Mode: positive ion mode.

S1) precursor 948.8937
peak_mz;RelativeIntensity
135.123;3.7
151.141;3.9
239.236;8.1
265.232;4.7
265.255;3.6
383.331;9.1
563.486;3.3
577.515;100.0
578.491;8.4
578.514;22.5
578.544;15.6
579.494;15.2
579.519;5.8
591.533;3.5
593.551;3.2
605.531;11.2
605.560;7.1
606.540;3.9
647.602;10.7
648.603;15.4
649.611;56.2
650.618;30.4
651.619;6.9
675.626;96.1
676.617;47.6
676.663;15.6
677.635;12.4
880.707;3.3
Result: Composition C60H118NO6+; not identified further. Likely class: Glycerolipids. Elutes at 11.0 min. Energy setting: 20.
Assigned peaks: 239.236 C16H31O+ | 383.331 C27H43O+ | 578.514 C36H68NO4+ | 649.611 C42H81O4+ | 675.626 C44H83O4+ | 676.663 C44H86NO3+

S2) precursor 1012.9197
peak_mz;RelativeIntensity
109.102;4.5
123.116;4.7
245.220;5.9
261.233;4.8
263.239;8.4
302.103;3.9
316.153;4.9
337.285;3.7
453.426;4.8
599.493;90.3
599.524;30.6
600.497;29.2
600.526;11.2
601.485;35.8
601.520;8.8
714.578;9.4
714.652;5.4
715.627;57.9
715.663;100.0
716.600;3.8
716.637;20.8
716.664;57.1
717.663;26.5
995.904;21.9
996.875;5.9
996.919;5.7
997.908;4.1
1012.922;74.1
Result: Tentative composition C65H122NO6+. Likely class: Glycerolipids. Elutes at 11.0 min. Energy setting: 20.
Assigned peaks: 109.102 C8H13+ | 263.239 C18H31O+ | 316.153 C18H22NO4+ | 599.493 C38H65NO4+• | 599.524 C36H71O6+ | 601.485 C38H65O5+ | 601.520 C39H69O4+ | 715.627 C46H83O5+ | 715.663 C47H87O4+ | 716.664 C47H88O4+• | 717.663 C46H87NO4+• | 995.904 C65H119O6+ (NH3 lost) | 1012.922 C65H122NO6+ (precursor)

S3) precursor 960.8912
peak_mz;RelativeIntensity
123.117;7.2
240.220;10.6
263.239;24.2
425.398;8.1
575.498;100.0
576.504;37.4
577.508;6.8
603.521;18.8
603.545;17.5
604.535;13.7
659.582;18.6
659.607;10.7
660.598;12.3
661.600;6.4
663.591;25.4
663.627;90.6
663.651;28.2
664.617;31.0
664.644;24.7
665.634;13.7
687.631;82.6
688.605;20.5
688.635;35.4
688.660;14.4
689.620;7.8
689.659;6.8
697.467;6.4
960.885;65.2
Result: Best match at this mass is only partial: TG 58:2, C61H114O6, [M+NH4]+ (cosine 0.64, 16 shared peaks). Elutes at 10.9 min. Energy setting: 20.

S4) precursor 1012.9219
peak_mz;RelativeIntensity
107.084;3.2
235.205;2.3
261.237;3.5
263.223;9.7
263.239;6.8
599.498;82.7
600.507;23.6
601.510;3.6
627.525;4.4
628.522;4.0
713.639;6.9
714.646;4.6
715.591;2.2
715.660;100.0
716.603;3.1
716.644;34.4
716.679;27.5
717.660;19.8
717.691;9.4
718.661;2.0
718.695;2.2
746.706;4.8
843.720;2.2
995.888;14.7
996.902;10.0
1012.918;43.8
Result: Composition C65H122NO6+; not identified further. A better scan would help confirm this. Elutes at 11.0 min. Energy setting: 20.

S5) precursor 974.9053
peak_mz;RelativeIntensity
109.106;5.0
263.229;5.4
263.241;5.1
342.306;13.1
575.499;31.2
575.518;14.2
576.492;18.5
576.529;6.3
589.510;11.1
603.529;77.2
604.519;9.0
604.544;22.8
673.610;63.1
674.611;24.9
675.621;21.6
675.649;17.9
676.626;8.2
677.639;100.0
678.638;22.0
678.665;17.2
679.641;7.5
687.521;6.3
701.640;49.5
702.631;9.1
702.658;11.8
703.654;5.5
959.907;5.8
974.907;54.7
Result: Composition C62H120NO6+; not identified further. A better scan would help confirm this. Elutes at 11.0 min. Energy setting: 20.

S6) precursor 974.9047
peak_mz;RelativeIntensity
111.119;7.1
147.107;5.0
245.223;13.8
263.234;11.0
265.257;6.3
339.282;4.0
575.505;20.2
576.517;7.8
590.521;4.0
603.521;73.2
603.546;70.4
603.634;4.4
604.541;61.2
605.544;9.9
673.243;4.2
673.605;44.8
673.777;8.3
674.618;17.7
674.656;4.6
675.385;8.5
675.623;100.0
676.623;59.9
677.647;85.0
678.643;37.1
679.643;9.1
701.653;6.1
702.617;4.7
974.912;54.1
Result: Composition C62H120NO6+; not identified further. Likely class: Glycerolipids. Elutes at 11.0 min. Energy setting: 20.
Assigned peaks: 575.505 C37H67O4+ | 576.517 C33H70NO6+ | 603.521 C38H69NO4+• | 604.541 C39H72O4+• | 674.618 C44H82O4+• | 676.623 C43H82NO4+ | 677.647 C44H85O4+ | 678.643 C43H84NO4+ | 974.912 C62H120NO6+ (precursor)

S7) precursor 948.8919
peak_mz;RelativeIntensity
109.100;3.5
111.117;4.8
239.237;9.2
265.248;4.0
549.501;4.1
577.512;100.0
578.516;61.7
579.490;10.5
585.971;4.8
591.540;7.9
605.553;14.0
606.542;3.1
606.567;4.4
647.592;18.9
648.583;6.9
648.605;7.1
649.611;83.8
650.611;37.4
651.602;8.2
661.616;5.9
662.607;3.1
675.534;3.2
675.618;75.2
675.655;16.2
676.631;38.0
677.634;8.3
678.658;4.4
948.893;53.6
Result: Composition C60H118NO6+; not identified further. Likely class: Glycerolipids. Elutes at 10.9 min. Energy setting: 20.
Assigned peaks: 111.117 C8H15+ | 239.237 C16H31O+ | 578.516 C36H68NO4+ | 605.553 C39H73O4+ | 649.611 C42H81O4+ | 650.611 C41H80NO4+ | 661.616 C43H81O4+ | 675.618 C43H81NO4+• | 948.893 C60H118NO6+ (precursor)

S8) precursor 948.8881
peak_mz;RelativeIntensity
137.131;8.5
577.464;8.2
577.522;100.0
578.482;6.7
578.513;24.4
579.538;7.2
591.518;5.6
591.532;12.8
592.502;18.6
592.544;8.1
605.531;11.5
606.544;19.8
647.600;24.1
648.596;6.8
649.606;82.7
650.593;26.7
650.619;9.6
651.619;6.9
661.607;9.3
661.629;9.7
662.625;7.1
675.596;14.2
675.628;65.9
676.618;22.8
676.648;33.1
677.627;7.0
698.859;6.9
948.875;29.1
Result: Tentative composition C60H118NO6+. Likely class: Glycerolipids. A better scan would help confirm this. Elutes at 10.9 min. Energy setting: 20.
Assigned peaks: 577.522 C37H69O4+ | 578.513 C36H68NO4+ | 579.538 C37H71O4+ | 591.532 C38H71O4+ | 606.544 C38H72NO4+ | 647.600 C42H79O4+ | 648.596 C41H78NO4+ | 675.628 C44H83O4+

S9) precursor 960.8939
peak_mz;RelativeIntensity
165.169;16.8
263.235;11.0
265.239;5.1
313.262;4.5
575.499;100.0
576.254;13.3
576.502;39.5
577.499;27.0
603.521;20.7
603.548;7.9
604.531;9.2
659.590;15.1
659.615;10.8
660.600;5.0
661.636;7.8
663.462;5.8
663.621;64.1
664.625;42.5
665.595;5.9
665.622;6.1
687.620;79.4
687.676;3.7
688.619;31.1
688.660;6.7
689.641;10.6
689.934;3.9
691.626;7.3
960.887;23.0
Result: Composition C61H118NO6+; not identified further. A better scan would help confirm this. Elutes at 10.9 min. Energy setting: 20.

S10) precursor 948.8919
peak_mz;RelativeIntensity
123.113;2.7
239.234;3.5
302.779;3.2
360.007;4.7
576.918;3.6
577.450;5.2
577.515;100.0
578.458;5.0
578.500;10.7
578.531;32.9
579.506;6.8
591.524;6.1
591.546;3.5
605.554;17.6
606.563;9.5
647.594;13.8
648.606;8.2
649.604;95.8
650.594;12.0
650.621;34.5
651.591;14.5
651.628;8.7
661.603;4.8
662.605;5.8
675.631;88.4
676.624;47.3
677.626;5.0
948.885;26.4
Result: Composition C60H118NO6+; not identified further. Likely class: Glycerolipids. Elutes at 10.9 min. Energy setting: 20.
Assigned peaks: 605.554 C39H73O4+ | 647.594 C42H79O4+ | 651.591 C41H79O5+ | 651.628 C42H83O4+ | 662.605 C42H80NO4+ | 675.631 C44H83O4+ | 676.624 C43H82NO4+ | 948.885 C60H118NO6+ (precursor)

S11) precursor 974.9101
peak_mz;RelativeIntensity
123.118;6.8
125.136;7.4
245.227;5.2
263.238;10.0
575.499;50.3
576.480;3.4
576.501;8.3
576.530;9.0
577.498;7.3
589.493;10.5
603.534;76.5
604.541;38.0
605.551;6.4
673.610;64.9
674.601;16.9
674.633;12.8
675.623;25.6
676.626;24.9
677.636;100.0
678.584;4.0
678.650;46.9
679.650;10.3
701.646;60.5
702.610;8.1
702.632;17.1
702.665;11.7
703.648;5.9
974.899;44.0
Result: Composition C62H120NO6+; not identified further. Likely class: Glycerolipids. Elutes at 11.1 min. Energy setting: 20.
Assigned peaks: 245.227 C18H29+ | 263.238 C18H31O+ | 603.534 C39H71O4+ | 604.541 C39H72O4+• | 605.551 C39H73O4+ | 673.610 C44H81O4+ | 674.633 C40H84NO6+ | 676.626 C43H82NO4+ | 701.646 C46H85O4+

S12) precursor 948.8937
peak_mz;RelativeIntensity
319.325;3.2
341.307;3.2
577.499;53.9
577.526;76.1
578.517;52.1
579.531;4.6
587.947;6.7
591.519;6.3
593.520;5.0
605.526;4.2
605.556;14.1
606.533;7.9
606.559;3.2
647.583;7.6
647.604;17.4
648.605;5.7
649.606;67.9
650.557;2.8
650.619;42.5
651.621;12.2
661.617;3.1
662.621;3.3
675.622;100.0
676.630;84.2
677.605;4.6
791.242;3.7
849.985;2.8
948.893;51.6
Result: Composition C60H118NO6+; not identified further. A better scan would help confirm this. Elutes at 10.9 min. Energy setting: 20.

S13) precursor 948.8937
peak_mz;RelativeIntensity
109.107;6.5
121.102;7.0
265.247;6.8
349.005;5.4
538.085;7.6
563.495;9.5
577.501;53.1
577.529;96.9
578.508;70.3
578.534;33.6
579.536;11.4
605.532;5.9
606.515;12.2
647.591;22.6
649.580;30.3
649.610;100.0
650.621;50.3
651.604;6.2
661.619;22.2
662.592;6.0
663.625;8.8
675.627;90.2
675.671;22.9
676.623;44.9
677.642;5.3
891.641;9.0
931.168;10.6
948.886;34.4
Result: Composition C60H118NO6+; not identified further. A better scan would help confirm this. Elutes at 11.0 min. Energy setting: 20.

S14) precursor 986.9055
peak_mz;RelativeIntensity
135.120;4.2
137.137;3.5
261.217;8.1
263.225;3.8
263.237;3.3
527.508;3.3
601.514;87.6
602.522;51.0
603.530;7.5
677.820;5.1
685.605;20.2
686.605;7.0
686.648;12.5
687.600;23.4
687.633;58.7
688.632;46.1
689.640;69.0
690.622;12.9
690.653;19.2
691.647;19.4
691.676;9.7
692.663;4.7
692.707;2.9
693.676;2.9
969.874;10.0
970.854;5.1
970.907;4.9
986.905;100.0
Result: Composition C63H120NO6+; not identified further. A better scan would help confirm this. Elutes at 10.9 min. Energy setting: 20.

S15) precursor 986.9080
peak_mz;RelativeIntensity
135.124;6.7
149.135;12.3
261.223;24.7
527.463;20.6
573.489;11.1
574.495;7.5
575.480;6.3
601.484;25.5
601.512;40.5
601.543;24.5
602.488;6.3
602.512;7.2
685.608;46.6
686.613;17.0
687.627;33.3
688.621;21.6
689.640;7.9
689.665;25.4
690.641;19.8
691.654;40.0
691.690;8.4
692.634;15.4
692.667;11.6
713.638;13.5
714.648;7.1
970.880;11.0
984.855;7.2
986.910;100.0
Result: Composition C63H120NO6+; not identified further. A better scan would help confirm this. Elutes at 11.0 min. Energy setting: 20.

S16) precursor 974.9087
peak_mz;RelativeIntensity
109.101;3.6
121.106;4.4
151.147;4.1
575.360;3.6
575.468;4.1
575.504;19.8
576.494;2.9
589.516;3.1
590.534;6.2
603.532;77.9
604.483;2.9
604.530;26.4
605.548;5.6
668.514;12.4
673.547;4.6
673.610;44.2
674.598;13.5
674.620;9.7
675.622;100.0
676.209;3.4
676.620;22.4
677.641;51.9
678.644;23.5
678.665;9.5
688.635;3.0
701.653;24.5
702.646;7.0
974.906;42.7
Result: Composition C62H120NO6+; not identified further. Elutes at 11.0 min. Energy setting: 20.
Assigned peaks: 575.504 C37H67O4+ | 590.534 C34H72NO6+ | 603.532 C39H71O4+ | 604.530 C38H70NO4+ | 605.548 C39H73O4+ | 673.610 C44H81O4+ | 677.641 C44H85O4+ | 974.906 C62H120NO6+ (precursor)

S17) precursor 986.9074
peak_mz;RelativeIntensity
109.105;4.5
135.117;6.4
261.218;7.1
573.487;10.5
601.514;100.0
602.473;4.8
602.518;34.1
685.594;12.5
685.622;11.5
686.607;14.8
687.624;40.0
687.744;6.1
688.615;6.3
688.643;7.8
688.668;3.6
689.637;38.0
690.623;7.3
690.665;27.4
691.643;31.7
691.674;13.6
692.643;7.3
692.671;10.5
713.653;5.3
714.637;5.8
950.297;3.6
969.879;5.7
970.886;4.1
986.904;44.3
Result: Composition C63H120NO6+; not identified further. A better scan would help confirm this. Elutes at 11.0 min. Energy setting: 20.

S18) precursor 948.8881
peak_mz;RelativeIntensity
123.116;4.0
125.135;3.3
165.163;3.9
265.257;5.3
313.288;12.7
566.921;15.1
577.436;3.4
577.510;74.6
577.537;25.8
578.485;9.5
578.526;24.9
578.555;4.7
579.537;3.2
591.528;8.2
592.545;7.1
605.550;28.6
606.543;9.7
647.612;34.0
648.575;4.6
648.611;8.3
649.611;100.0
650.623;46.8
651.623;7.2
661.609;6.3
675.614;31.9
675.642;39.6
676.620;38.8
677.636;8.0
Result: Tentative composition C60H118NO6+. Likely class: Glycerolipids. Elutes at 10.9 min. Energy setting: 20.
Assigned peaks: 313.288 C23H37+ | 577.510 C36H67NO4+• | 605.550 C39H73O4+ | 606.543 C38H72NO4+ | 649.611 C42H81O4+ | 661.609 C43H81O4+ | 675.614 C43H81NO4+• | 676.620 C43H82NO4+

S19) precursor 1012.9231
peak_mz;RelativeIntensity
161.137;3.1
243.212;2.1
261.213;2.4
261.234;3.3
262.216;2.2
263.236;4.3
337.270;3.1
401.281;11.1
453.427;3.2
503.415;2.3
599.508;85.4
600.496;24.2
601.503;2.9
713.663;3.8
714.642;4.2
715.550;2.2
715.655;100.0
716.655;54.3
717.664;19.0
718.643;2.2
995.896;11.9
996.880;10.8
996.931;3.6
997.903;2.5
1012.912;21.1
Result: Composition C65H122NO6+; not identified further. A better scan would help confirm this. Elutes at 11.0 min. Energy setting: 20.

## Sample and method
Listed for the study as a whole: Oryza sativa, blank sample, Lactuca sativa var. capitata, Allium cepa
Mass spectrometer: Waters Xevo G2 Q-Tof
Sample metadata: tissue: seed; organism: Glycine max
Study: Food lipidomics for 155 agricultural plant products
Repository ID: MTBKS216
